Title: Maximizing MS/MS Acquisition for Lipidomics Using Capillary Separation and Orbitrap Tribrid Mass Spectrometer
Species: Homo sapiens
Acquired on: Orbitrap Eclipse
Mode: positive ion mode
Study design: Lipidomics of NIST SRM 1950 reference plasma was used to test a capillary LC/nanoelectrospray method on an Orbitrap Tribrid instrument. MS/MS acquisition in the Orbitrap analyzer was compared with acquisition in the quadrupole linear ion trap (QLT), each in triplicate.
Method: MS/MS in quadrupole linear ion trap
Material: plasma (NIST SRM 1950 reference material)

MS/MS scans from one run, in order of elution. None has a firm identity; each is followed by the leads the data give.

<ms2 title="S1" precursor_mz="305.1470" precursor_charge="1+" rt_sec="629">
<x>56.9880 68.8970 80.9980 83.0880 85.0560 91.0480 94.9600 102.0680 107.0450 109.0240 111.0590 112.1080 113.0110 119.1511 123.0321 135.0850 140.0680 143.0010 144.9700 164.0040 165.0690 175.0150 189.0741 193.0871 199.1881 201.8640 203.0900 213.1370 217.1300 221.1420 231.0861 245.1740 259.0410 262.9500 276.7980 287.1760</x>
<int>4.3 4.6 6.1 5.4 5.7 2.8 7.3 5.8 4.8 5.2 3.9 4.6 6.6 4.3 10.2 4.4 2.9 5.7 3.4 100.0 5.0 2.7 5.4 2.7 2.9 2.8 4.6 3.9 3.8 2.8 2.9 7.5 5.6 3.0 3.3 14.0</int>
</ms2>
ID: Best ion formula, uncertain: C14H22N2NaO4+. This scan alone may not settle the call. Much of the strong signal is not assigned to this ion.

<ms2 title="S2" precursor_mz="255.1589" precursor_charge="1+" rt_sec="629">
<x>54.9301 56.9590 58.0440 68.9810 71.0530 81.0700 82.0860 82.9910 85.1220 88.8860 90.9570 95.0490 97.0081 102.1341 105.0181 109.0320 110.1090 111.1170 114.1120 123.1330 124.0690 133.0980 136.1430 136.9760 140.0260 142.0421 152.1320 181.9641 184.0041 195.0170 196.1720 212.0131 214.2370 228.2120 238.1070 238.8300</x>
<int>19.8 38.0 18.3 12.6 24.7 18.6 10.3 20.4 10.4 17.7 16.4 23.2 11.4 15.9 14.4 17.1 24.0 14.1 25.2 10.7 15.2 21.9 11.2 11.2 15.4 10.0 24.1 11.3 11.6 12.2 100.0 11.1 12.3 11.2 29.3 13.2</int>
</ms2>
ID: No formula scored well. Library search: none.

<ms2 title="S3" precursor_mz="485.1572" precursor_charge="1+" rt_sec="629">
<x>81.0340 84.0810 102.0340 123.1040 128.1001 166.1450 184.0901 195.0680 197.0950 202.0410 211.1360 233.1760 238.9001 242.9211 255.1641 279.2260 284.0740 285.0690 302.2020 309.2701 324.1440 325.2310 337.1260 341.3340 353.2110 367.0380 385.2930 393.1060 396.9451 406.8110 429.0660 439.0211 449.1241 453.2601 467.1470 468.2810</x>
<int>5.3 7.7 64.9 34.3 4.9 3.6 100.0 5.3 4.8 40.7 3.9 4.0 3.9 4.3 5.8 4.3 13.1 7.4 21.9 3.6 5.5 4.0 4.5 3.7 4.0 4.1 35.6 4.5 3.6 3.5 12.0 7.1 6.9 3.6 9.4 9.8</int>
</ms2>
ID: No formula scored well. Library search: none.

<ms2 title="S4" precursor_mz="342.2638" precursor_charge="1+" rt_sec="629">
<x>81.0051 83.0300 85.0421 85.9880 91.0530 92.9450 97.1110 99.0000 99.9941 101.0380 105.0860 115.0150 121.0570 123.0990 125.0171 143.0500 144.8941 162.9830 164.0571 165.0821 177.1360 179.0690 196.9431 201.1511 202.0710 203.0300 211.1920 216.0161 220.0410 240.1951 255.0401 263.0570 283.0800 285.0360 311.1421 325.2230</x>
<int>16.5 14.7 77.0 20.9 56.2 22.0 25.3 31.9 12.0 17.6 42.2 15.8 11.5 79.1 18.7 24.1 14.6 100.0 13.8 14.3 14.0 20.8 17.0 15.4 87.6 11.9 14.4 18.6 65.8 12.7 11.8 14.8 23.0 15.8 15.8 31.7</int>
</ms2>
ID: Best ion formula, uncertain: C19H36NO4+. Much of the strong signal is not assigned to this ion.

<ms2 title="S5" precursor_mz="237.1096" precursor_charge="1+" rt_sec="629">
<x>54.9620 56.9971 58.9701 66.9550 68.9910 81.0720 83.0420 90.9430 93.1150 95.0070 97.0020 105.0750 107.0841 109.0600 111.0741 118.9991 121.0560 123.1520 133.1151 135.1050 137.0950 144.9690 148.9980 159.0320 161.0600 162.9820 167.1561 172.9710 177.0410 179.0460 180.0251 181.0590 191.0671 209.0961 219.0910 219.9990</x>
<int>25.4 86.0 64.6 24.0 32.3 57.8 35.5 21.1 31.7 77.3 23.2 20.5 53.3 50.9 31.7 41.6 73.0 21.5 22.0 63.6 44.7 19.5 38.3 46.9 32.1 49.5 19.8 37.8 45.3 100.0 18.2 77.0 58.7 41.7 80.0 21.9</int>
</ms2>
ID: Precursor loses C2H6O to 191.0671. No formula scored well. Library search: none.

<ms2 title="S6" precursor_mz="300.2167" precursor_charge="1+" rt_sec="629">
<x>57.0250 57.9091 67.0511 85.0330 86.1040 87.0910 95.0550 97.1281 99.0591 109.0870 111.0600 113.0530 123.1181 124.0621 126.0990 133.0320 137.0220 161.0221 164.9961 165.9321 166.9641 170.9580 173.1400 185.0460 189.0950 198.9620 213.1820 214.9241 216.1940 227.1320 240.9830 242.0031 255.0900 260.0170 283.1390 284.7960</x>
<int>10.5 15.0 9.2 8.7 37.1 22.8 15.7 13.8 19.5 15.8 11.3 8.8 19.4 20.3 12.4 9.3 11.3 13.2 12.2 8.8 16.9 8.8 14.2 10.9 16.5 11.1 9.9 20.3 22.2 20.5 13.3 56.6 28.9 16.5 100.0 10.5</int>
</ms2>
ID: Best ion formula, uncertain: C16H30NO4+. Much of the strong signal is not assigned to this ion.

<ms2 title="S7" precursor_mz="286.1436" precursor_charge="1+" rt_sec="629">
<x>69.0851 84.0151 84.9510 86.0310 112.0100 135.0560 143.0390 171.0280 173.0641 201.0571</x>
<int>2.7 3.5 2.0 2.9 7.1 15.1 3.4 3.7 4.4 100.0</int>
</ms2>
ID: Ion formula C17H20NO3+; adduct and structure open.

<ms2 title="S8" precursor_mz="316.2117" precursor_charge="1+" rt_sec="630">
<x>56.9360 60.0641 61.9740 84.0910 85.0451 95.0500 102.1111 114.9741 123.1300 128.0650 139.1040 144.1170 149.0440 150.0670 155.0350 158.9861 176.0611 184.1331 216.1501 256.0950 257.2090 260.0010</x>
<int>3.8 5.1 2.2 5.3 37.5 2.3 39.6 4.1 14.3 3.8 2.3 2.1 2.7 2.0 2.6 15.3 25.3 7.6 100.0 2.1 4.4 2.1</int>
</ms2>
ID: Best ion formula, uncertain: C16H30NO5+.

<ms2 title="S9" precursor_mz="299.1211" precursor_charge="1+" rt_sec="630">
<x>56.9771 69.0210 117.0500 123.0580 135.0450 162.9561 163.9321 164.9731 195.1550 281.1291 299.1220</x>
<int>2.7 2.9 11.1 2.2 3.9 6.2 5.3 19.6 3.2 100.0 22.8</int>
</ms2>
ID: Ion formula C17H19N2OS+; adduct and structure open. This scan alone may not settle the call. Much of the strong signal is not assigned to this ion.

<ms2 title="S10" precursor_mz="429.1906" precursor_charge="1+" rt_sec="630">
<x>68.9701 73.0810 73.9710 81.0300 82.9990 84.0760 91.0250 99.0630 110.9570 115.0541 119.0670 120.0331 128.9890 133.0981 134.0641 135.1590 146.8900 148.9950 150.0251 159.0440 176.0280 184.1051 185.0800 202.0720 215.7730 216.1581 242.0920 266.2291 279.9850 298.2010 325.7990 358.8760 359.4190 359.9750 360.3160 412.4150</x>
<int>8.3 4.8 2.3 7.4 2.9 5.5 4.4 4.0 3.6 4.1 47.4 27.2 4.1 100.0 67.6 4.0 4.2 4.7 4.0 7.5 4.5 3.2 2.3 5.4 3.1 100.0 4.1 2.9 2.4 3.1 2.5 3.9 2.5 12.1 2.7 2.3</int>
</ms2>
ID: Best ion formula, uncertain: C24H29O7+. Another ion of the same compound would help confirm this. Much of the strong signal is not assigned to this ion.

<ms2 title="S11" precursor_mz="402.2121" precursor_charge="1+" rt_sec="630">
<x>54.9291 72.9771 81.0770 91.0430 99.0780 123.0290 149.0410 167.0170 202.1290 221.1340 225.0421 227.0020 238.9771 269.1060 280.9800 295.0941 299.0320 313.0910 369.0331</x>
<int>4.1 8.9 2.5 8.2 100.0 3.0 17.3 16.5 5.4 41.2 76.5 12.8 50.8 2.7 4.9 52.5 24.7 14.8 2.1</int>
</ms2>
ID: Likely siloxane background ion. This scan alone may not settle the call.

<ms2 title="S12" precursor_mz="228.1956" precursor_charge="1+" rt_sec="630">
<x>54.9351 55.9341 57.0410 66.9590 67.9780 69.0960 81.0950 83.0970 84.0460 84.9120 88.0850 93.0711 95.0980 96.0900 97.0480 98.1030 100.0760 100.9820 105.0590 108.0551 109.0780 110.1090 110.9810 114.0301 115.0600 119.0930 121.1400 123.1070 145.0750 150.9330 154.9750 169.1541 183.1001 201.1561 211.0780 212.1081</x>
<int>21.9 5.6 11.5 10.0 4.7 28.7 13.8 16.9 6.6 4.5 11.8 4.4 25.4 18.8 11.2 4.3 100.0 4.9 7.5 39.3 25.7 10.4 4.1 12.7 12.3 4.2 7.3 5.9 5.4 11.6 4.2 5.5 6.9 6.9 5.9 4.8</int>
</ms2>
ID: Best ion formula, uncertain: C13H26NO2+. Much of the strong signal is not assigned to this ion.

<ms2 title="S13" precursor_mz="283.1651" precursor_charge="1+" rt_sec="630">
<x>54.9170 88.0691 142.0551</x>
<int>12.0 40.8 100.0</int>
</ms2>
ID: Best ion formula, uncertain: C14H23N2O4+. This scan alone may not settle the call. Much of the strong signal is not assigned to this ion.

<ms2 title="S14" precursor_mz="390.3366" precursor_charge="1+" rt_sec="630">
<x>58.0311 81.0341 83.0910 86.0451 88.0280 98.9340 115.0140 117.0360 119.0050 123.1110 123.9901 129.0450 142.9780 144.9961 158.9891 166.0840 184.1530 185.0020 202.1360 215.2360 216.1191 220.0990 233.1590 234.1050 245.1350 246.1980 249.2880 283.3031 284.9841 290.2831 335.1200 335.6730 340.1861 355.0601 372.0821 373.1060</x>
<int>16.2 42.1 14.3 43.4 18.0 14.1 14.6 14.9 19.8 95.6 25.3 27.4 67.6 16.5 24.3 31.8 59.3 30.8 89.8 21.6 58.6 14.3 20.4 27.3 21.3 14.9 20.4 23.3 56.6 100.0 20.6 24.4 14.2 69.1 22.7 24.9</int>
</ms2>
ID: Assigned ions: 290.2831 C20H36N+, 215.2360 C14H31O+, 81.0341 C5H5O+. Best ion formula, uncertain: C25H44NO2+.

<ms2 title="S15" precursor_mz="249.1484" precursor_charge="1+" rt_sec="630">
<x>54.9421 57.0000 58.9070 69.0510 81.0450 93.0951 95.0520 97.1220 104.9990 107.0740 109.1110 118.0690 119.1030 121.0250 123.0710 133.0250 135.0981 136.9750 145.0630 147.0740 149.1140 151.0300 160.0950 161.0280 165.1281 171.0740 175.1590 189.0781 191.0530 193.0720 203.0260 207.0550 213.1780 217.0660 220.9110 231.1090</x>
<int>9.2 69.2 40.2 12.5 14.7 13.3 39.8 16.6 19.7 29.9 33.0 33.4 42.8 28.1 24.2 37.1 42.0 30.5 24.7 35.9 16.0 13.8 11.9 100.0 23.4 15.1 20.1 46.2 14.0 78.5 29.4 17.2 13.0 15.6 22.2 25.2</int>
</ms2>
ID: Best ion formula, uncertain: C15H21O3+. Much of the strong signal is not assigned to this ion.
